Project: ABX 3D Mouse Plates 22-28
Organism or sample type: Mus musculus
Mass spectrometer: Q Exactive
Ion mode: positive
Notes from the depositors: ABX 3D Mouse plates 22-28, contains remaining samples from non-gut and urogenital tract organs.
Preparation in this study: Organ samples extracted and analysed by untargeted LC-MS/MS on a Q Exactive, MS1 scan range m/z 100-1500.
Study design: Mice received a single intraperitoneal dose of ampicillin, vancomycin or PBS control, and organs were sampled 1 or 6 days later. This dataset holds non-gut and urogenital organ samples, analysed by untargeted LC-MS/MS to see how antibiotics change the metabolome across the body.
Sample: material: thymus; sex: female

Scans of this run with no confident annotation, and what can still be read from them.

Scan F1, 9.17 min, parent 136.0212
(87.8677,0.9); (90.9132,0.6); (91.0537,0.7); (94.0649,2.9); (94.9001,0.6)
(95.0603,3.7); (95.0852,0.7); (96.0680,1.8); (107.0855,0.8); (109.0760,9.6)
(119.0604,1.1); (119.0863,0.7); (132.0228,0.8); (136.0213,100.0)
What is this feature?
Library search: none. No formula scored well.

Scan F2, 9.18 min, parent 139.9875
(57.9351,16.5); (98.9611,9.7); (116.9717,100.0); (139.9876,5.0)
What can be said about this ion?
Likely inorganic or metal-containing ion. (p = 0.80)

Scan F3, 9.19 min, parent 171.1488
(72.0445,65.2) [C3H6NO+ (C6H13N lost)]; (83.0855,12.5) [C6H11+ (C3H8N2O lost)]; (89.0709,100.0) [C3H9N2O+ (C6H10 lost)]; (116.9714,17.0); (139.9875,4.4)
(171.1489,100.0) [C9H19N2O+ precursor]
What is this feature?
Tentatively 3-Cyclohexyl-1,1-dimethylurea, CN(C)C(=O)NC1CCCCC1 (C9H18N2O, [M+H]+). (p = 0.58).
Chance of each structure for C9H18N2O [M+H]+: 0.58 3-Cyclohexyl-1,1-dimethylurea, CN(C)C(=O)NC1CCCCC1; 0.42 other

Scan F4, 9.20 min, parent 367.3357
(57.0702,8.3) [C4H9+]; (67.0543,7.8) [C5H7+]; (69.0700,5.6) [C5H9+]; (71.0253,6.4); (81.0698,10.2) [C6H9+]
(95.0854,8.5) [C7H11+]; (105.0699,25.6) [C8H9+]; (107.0851,8.4) [C8H11+]; (117.0696,7.8) [C9H9+]; (119.0850,9.3) [C9H11+]
(121.1007,8.1) [C9H13+]; (123.1168,8.9) [C9H15+]; (133.1002,8.3) [C10H13+]; (145.1005,13.2) [C11H13+]; (147.1165,27.4) [C11H15+]
(155.0658,6.4); (159.1165,34.3) [C12H15+]; (173.1323,8.1) [C13H17+ (C14H26 lost)]; (201.1645,6.9); (213.1640,13.2) [C16H21+ (C11H22 lost)]
(250.0508,6.9); (275.8837,7.8); (367.3351,100.0) [C27H43+ precursor]
Identity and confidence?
Ion C27H43+, likely [M+H-2H2O]+ of C27H46O2; structure open. Likely class: Steroids and steroid derivatives. (p = 0.78).
Chance of each structure for C27H46O2 [M+H-2H2O]+: 0.06 CC(C)CCCC(C)C1CCC2C3C=CC4(O)CC(O)CCC4(C)C3CCC12C; 0.05 4beta-hydroxy-cholesterol (LMST01010014), CC(C)CCCC(C)C1CCC2C3CC=C4C(O)C(O)CCC4(C)C3CCC12C; 0.05 CC(C)CCCC(C)C1CCC2C3CC(O)C4=CC(O)CCC4(C)C3CCC12C; 0.03 CC(C)CCCC(C)C1CCC2C3CCC4=CC(O)CCC4(C)C3C(O)CC12C (in silico); 0.81 other

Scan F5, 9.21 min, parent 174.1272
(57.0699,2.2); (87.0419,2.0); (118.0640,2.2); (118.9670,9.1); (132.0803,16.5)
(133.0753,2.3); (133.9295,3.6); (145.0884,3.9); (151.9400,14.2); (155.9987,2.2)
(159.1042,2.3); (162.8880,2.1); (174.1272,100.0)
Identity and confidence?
Ion C12H16N+, likely [M+H]+ of C12H15N; structure open.

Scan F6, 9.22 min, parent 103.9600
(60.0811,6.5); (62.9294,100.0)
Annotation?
Likely inorganic or metal-containing ion. A better scan would help confirm this. (p = 0.78)

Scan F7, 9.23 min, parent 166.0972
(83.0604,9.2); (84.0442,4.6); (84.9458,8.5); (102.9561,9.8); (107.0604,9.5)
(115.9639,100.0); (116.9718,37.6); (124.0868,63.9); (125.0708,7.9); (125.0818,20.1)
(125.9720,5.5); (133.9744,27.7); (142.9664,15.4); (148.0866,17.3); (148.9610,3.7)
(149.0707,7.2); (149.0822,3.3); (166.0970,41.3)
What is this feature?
Tentative composition C8H12N3O+. A better scan would help confirm this. Much of the strong signal is not assigned to this ion.

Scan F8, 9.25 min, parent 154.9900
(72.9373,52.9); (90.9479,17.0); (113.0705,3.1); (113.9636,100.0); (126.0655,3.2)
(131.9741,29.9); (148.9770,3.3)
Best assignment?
Likely inorganic or metal-containing ion. (p = 0.80)

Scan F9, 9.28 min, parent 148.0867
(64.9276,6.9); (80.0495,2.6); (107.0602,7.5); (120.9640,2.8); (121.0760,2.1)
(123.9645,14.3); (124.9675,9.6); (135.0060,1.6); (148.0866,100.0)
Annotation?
Tentative composition C8H10N3+.

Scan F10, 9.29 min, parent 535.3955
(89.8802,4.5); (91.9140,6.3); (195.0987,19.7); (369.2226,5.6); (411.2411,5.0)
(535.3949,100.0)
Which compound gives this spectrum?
Tentative composition C30H56NaO6+.

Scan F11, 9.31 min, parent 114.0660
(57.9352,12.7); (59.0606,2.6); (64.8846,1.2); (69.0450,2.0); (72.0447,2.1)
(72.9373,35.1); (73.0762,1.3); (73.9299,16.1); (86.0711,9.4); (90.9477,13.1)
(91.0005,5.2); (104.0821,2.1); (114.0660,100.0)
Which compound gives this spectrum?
Ion formula C4H8N3O+; adduct and structure open.

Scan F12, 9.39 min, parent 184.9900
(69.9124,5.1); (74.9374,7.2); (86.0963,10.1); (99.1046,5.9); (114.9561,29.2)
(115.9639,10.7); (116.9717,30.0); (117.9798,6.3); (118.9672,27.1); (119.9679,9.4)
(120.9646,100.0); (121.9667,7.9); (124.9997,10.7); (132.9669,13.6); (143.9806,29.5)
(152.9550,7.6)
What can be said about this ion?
Likely inorganic or metal-containing ion. (p = 0.80)

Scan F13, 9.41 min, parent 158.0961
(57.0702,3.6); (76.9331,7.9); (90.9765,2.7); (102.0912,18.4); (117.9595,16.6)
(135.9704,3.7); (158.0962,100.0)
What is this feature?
Likely inorganic or metal-containing ion. A better scan would help confirm this. (p = 0.78)

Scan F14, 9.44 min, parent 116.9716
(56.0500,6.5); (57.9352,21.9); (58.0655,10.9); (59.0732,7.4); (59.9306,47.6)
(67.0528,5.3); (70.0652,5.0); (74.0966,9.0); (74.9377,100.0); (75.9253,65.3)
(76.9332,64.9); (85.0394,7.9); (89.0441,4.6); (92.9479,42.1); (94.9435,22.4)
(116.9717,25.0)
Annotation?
Likely inorganic or metal-containing ion. (p = 0.80)

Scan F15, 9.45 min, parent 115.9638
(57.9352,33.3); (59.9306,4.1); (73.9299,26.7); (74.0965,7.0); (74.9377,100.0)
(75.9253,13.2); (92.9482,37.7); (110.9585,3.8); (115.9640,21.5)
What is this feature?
Likely inorganic or metal-containing ion. (p = 0.80)

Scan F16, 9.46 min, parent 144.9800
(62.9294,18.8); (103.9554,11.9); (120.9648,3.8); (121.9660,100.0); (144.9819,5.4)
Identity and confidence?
Likely inorganic or metal-containing ion. (p = 0.80)

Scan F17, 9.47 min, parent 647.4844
(57.0702,3.8) [C4H9+]; (85.1013,3.4) [C6H13+]; (139.1116,2.4) [C9H15O+]; (168.1821,2.6); (184.1700,2.9)
(313.2733,6.0) [C19H37O3+]; (335.2183,52.6) [C18H32NaO4+]; (391.2469,15.8); (483.2397,2.9); (515.7802,2.9)
(647.4852,100.0) [C37H68NaO7+ precursor]
Identity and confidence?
Ion C37H68NaO7+, likely [M+Na]+ of C37H68O7; structure open. (p = 0.78)

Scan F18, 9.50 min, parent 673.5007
(69.0700,6.4) [C5H9+]; (79.1093,4.3); (93.0696,4.3) [C7H9+]; (120.1050,4.5); (279.2920,4.3)
(335.2190,57.6) [C18H32NaO4+]; (339.2906,5.7); (391.2456,23.8) [C21H36NaO5+]; (673.5018,100.0) [C39H70NaO7+ precursor]
What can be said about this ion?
Ion C39H70NaO7+, likely [M+Na]+ of C39H70O7; structure open. A better scan would help confirm this. (p = 0.73)

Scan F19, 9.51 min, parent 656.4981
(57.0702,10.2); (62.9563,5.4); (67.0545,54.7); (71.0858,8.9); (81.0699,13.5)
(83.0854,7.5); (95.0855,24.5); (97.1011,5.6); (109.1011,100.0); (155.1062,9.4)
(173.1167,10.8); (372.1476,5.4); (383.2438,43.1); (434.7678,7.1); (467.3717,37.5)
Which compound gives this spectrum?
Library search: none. Formula candidates: C39H66N3O5+ (score 0.36, explains 89%). Low-mass fragments fit 173.1167 C9H17O3+, 155.1062 C9H15O2+, 109.1011 C8H13+, 97.1011 C7H13+, 95.0855 C7H11+, 83.0854 C6H11+, 81.0699 C6H9+, 71.0858 C5H11+, 67.0545 C5H7+, 57.0702 C4H9+.
